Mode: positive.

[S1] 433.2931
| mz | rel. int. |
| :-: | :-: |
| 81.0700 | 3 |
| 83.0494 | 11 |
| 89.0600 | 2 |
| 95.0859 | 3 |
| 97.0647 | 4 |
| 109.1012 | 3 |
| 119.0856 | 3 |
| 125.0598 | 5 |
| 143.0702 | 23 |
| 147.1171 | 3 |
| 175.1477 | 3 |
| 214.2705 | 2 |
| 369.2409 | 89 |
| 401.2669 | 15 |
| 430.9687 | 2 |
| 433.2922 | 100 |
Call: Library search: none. No formula scored well. Low-mass fragments fit 143.0702 C7H11O3+, 125.0598 C7H9O2+, 83.0494 C5H7O+. Eluted at 657 s.

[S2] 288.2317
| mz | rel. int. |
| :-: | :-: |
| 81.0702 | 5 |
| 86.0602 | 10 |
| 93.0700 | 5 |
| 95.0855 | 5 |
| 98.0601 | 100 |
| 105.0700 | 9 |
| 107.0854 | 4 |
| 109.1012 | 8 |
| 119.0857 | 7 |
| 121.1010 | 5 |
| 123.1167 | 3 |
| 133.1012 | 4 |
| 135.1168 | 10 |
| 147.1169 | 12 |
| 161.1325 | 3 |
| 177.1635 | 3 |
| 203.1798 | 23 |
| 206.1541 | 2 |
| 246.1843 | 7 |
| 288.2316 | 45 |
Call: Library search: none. No formula scored well. Low-mass fragments fit 147.1169 C11H15+, 135.1168 C10H15+, 121.1010 C9H13+, 119.0857 C9H11+, 109.1012 C8H13+, 105.0700 C8H9+, 98.0601 C5H8NO+, 95.0855 C7H11+, 93.0700 C7H9+, 86.0602 C4H8NO+, 81.0702 C6H9+. Eluted at 637 s.

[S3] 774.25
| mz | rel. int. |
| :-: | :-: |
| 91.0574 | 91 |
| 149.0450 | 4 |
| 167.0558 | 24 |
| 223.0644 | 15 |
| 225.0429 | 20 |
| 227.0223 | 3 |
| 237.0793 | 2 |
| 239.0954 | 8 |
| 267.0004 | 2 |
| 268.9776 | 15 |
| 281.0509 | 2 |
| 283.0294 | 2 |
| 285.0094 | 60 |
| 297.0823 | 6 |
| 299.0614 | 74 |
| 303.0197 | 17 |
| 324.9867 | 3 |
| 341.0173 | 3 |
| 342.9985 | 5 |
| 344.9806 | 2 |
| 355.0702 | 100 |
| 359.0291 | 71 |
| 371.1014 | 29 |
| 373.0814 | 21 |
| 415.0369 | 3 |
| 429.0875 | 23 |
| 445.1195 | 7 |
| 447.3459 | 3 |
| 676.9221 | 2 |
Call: Reads as siloxane background ion. Eluted at 721 s.

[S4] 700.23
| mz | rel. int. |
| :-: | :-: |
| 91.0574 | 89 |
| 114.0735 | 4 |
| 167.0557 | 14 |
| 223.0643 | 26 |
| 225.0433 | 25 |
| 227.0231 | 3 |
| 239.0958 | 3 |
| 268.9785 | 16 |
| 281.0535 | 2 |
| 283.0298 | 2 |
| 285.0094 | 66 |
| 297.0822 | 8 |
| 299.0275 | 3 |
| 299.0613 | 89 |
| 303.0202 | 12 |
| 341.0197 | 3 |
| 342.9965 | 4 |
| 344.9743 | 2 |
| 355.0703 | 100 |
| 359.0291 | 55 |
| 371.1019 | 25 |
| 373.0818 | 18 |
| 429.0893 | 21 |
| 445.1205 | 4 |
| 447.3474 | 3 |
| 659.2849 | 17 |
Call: Reads as siloxane background ion. Eluted at 660 s.

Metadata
Source given for the study: environmental samples
Instrument: Q Exactive
Sample: material: seawater dissolved organic matter; method: C18 reverse phase, positive ESI, Q Exactive; extract: PPL solid-phase extraction, methanol elution
Project: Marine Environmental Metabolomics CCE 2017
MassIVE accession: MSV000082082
